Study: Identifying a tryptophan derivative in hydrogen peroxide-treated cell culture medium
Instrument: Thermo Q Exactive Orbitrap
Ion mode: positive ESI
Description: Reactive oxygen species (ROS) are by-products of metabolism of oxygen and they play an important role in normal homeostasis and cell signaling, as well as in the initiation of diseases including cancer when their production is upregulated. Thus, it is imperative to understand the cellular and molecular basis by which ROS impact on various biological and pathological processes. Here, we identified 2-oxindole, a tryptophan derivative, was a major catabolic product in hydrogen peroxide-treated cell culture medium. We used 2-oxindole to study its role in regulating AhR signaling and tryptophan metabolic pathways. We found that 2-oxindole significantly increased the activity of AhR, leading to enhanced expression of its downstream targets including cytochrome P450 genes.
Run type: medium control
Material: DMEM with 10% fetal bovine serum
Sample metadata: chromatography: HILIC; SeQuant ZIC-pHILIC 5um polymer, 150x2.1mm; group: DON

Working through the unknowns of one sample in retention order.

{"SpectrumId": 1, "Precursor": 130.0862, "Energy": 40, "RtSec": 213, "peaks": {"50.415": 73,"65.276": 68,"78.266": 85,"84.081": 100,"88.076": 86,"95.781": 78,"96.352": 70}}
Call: The ion is C6H12NO2+. This scan alone may not settle the call. Much of the strong signal is not assigned to this ion.

{"SpectrumId": 2, "Precursor": 174.1122, "Energy": 40, "RtSec": 213, "peaks": {"86.061": [100, "C4H8NO+"],"113.058": 6,"132.081": 6,"171.191": 6,"174.112": [27, "C8H16NO3+ precursor"]}}
Call: Ion C8H16NO3+, likely [M+H]+ of C8H15NO3; structure open. Confidence 0.76.

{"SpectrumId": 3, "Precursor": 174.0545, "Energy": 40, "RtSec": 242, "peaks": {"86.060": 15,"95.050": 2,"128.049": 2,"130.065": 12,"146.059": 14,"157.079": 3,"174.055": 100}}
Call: Ion C10H8NO2+, likely [M+H]+ of C10H7NO2; structure open.

{"SpectrumId": 4, "Precursor": 130.0862, "Energy": 40, "RtSec": 252, "peaks": {"70.029": [4, "C3H4NO+"],"70.066": [23, "C4H8N+"],"88.076": [100, "C4H10NO+"],"114.055": [5, "C5H8NO2+"]}}
Call: [M+H]+ of C6H11NO2, probably CC(=O)N1CCOCC1. Class: Oxazinanes. Confidence 0.73.
Structure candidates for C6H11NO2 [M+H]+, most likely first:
  73% CC(=O)N1CCOCC1
  27% not listed

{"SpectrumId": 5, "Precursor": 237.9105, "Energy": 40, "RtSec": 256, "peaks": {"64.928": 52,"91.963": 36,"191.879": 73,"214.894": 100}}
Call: Reads as inorganic or metal-containing ion. Confidence 0.80.

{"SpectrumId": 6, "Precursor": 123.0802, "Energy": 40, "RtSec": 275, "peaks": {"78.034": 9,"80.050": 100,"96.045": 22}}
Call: Best ion formula, uncertain: C8H11O+. This spectrum alone may not be enough to confirm it. The spectrum may be mixed.

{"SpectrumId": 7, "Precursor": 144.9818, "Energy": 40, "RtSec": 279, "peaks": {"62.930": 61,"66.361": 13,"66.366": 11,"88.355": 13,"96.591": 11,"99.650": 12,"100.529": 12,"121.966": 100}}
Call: Reads as inorganic or metal-containing ion. Confidence 0.80.

{"SpectrumId": 8, "Precursor": 130.0861, "Energy": 40, "RtSec": 295, "peaks": {"56.050": [7, "C3H6N+"],"85.052": 19,"100.076": [7, "C5H10NO+"],"112.076": [16, "C6H10NO+"],"130.086": [100, "C6H12NO2+ precursor"]}}
Call: Ion C6H12NO2+, likely [M+H]+ of C6H11NO2; structure open. Confidence 0.75.
